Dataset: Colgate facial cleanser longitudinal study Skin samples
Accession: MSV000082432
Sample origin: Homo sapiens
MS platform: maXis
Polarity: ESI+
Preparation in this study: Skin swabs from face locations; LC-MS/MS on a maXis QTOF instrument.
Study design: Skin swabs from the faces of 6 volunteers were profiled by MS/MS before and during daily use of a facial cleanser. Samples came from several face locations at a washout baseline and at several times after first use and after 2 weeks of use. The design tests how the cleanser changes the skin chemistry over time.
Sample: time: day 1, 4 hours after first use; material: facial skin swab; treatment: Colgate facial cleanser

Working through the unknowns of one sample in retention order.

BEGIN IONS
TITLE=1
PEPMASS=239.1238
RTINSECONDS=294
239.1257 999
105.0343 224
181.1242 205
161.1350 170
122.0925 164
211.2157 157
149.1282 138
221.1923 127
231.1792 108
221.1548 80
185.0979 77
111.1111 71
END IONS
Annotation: Best ion formula, uncertain: C11H20NaO4+. A better scan would help confirm this.

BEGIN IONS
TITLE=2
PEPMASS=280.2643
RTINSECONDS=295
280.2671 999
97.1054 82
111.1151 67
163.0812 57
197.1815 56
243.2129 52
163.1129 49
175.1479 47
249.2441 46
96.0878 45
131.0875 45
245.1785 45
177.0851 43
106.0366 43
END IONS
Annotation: Formula: undetermined. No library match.

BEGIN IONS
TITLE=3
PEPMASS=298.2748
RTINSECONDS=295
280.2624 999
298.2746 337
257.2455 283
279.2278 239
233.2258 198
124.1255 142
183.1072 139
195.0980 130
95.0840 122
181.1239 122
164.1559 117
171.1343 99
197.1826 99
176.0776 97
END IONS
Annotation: Mass differences fit H2O to 280.2624. Main product ions: 280.2624 C18H34NO+, 257.2455 C16H33O2+. Best ion formula, uncertain: C18H36NO2+.

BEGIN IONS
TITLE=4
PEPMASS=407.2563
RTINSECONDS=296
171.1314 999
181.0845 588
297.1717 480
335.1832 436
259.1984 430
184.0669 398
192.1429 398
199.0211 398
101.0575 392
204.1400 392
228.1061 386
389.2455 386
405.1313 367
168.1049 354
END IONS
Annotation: Mass differences fit H2O to 389.2455. Formula: undetermined. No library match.

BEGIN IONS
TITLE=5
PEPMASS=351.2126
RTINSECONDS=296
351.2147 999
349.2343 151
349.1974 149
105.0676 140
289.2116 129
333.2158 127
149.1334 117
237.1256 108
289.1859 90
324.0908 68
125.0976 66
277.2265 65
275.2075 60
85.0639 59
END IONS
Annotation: Best ion formula, uncertain: C20H31O5+. A better scan would help confirm this.

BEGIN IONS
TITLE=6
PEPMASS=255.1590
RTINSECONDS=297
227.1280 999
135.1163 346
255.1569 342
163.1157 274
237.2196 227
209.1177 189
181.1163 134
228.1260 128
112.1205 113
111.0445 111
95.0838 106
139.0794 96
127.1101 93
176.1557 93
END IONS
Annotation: Mass differences fit C2H4 to 227.1280, C2H6O to 209.1177. Fragment formulas: 227.1280 C12H19O4+, 209.1177 C12H17O3+, 135.1163 C10H15+, 111.0445 C6H7O2+. Best ion formula, uncertain: C14H23O4+.
Candidates for C14H22O4 [M+H]+, with the chance of each: CCOC(=O)CC1(C)CCC2C1C(=O)OC2(C)C: 0.10; CCOC(=O)CCC12CCC(C(=O)O)(CC1)CC2: 0.08; CCCCCC1CC(O)=CC(=O)C1C(=O)OCC: 0.06; ethyl 2-hydroxy-4-oxo-6-pentylcyclohex-2-ene-1-carboxylate, CCCCCC1CC(=O)C=C(O)C1C(=O)OCC: 0.05; something else: 0.71

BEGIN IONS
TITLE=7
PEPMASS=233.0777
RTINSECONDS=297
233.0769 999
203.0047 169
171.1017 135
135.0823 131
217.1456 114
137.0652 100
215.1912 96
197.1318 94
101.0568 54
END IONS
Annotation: Best ion formula, uncertain: C11H14NaO4+. A better scan would help confirm this.

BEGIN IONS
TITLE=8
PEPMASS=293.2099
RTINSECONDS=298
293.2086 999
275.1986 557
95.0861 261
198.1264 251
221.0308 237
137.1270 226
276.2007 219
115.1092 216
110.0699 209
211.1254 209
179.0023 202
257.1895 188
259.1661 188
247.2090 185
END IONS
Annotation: Mass differences fit H2O to 275.1986, 2 H2O to 257.1895. Fragment formulas: 275.1986 C18H27O2+, 259.1661 C17H23O2+, 257.1895 C18H25O+, 95.0861 C7H11+. Best ion formula, uncertain: C18H29O3+.

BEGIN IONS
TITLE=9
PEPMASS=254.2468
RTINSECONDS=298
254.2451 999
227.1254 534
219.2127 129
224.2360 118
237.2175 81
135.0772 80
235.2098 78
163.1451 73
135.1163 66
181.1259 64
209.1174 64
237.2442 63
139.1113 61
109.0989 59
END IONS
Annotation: Mass differences fit CH2O to 224.2360. Fragment formulas: 224.2360 C15H30N+, 139.1113 C9H15O+, 135.1163 C10H15+. Best ion formula, uncertain: C16H32NO+.

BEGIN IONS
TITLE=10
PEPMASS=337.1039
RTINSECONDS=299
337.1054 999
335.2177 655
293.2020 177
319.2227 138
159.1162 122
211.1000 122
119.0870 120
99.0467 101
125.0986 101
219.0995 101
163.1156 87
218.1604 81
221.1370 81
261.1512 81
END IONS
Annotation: Ion formula C18H18NaO5+; adduct and structure open. Another ion of the same compound would help confirm this.

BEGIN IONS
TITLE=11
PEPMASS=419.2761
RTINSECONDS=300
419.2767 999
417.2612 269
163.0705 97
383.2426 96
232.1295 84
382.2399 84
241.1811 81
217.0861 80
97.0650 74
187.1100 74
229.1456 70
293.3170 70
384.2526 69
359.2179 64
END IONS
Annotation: Best ion formula, uncertain: C25H39O5+. A better scan would help confirm this.

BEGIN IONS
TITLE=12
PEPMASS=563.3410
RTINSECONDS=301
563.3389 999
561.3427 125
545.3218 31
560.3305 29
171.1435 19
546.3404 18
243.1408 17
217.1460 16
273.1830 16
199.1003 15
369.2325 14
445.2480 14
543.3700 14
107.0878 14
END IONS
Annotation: Ion formula C26H52NaO11+; adduct and structure open. Another ion of the same compound would help confirm this.

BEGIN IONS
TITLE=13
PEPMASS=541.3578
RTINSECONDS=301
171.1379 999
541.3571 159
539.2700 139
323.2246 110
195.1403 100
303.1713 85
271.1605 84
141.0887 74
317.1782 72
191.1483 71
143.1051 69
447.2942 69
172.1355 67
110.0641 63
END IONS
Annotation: Likely formula C26H52O11 ([M+H]+, ion C26H53O11+). A better scan would help confirm this.
Candidates for C26H52O11 [M+H]+, with the chance of each: CCCCCCCC(=O)OCCOCCOCCOCCOCCOCCOCCOCCOCCO: 0.46; CCCCC(CC)C(=O)OCCOCCOCCOCCOCCOCCOCCOCCOCCO: 0.13; something else: 0.41

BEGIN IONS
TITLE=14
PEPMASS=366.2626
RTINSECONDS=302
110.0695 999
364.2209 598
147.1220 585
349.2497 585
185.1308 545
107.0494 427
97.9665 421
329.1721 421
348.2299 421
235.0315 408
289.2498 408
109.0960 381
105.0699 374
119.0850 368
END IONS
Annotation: Fragments with one fitting formula: 119.0850 C9H11+, 107.0494 C7H7O+, 105.0699 C8H9+. Formula: undetermined. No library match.

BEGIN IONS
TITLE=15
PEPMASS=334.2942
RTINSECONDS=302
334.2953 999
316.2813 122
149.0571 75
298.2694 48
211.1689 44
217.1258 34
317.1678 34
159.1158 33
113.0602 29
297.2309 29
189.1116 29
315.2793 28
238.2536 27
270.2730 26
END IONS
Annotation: Mass differences fit H2O to 316.2813. Ion formula C18H40NO4+; adduct and structure open. A better scan would help confirm this.

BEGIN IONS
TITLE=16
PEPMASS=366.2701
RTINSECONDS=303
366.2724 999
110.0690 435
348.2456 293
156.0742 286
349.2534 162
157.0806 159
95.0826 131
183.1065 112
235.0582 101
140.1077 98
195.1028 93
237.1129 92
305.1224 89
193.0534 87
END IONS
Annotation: Fragments with one fitting formula: 140.1077 C8H14NO+. Formula: undetermined. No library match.

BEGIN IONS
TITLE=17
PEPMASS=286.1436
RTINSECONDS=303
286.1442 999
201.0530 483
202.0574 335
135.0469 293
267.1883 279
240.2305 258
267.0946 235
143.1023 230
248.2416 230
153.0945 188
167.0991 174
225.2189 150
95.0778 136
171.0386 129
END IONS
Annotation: Tentatively Piperine, O=C(C=CC=Cc1ccc2c(c1)OCO2)N1CCCCC1 or a related isomer (C17H19NO3, [M+H]+). Some main peaks are unassigned, so the spectrum may be mixed.

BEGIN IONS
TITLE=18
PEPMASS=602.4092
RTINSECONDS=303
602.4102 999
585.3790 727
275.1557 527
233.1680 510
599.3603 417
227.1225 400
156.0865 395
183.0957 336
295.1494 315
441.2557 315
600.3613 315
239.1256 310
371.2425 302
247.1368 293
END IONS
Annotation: Mass differences fit NH3 to 585.3790. Ion formula C28H60NO12+; adduct and structure open. A better scan would help confirm this.

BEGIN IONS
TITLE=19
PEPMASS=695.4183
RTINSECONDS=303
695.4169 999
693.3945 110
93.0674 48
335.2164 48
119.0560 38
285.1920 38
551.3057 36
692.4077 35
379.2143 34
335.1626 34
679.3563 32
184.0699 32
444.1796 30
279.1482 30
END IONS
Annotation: Best ion formula, uncertain: C32H64NaO14+. Another ion of the same compound would help confirm this.

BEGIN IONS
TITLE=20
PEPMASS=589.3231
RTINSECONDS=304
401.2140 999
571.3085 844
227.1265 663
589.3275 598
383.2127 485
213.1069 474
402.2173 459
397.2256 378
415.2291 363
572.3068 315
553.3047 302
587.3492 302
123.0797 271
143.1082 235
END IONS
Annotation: Mass differences fit H2O to 571.3085. Formula candidates: C30H45N4O8+ 0.12. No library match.

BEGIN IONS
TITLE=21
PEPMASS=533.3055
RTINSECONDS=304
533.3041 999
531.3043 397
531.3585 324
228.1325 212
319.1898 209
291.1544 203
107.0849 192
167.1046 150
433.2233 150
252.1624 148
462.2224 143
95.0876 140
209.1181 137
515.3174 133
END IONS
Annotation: Fragments with one fitting formula: 107.0849 C8H11+. Formula: undetermined. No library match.

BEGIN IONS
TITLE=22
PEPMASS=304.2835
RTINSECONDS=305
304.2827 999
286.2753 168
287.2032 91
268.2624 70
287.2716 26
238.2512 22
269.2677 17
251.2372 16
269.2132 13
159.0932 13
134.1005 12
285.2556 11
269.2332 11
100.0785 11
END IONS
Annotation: Mass differences fit 2 H2O to 268.2624. Likely formula C17H37NO3 ([M+H]+, ion C17H38NO3+).

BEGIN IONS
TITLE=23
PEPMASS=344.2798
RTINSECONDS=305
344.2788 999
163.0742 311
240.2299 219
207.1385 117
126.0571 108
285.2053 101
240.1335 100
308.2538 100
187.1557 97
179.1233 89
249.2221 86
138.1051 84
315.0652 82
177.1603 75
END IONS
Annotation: Mass differences fit C3H9N to 285.2053. Main product ions: 285.2053 C16H29O4+, 249.2221 C17H29O+, 240.2299 C15H30NO+, 163.0742 C10H11O2+. Best ion formula, uncertain: C19H38NO4+.

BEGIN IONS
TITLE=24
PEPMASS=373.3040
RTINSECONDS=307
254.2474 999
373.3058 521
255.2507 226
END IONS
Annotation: Tentatively CCCCCCCCCCCCCC(=O)NCCN(CCO)CC(=O)O or a related isomer (C20H40N2O4, [M+H]+). Class: Carboxylic acids and derivatives.
Candidates for C20H40N2O4 [M+H]+, with the chance of each: CCCCCCCCCCCCCC(=O)NCCN(CCO)CC(=O)O: 0.60; something else: 0.40

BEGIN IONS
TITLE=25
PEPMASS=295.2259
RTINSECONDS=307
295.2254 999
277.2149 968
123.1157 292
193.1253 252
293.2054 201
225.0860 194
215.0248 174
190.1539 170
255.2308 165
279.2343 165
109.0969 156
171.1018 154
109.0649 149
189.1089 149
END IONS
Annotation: Mass differences fit H2O to 277.2149. Ion formula C18H31O3+; adduct and structure open.

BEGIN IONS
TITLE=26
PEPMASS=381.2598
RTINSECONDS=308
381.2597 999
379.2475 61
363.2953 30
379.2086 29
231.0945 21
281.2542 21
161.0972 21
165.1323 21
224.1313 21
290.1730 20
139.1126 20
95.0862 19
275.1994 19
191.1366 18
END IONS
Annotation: Best ion formula, uncertain: C22H37O5+. A better scan would help confirm this.

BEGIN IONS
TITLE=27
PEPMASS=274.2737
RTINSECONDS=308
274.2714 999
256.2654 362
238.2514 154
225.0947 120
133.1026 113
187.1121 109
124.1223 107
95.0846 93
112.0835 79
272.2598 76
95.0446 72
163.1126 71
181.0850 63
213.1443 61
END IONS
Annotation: Mass differences fit 2 H2O to 238.2514. Fragment formulas: 238.2514 C16H32N+, 95.0846 C7H11+. Best ion formula, uncertain: C16H36NO2+.

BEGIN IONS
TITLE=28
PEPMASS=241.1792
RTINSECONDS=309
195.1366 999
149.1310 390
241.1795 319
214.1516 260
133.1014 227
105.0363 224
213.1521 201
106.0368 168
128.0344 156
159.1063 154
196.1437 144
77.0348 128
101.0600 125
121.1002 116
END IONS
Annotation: Mass differences fit C2H6O to 195.1366. Fragment formulas: 195.1366 C12H19O2+, 149.1310 C11H17+, 121.1002 C9H13+, 101.0600 C5H9O2+. Best ion formula, uncertain: C14H25O3+.

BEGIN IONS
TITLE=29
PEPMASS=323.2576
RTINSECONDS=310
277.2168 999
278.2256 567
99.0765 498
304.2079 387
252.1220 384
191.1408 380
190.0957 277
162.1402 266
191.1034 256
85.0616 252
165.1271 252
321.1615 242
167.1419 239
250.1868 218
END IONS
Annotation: Mass differences fit C2H6O to 277.2168. Main product ions: 277.2168 C18H29O2+, 191.1408 C13H19O+. Ion formula C20H35O3+; adduct and structure open. Some main peaks are unassigned, so the spectrum may be mixed.
